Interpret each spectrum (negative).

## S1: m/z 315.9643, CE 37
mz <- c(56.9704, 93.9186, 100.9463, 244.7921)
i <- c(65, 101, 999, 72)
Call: Reads as inorganic or metal-containing ion. RT 2996 s.

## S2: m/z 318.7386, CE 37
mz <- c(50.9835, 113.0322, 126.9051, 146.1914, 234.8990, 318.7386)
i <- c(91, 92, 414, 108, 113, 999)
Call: Reads as inorganic or metal-containing ion. RT 2997 s.

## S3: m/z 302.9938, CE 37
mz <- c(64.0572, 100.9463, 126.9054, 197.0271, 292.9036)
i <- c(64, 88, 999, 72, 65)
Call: Reads as inorganic or metal-containing ion. RT 2998 s.

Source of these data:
Source: Mus musculus
Acquired on: Thermo Q Exactive Plus Orbitrap
Preparation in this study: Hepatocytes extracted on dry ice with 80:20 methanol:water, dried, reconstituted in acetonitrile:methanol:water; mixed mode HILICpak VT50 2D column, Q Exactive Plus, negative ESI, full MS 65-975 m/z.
Treatment: 5 mM glutamine resupply after glutamine-free medium
Genotype: wild type
Material: primary hepatocytes
Time: 60 min after glutamine
Sample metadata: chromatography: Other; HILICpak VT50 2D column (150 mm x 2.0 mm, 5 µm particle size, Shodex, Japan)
Title: GLS2KO vs WT mouse hepatocytes
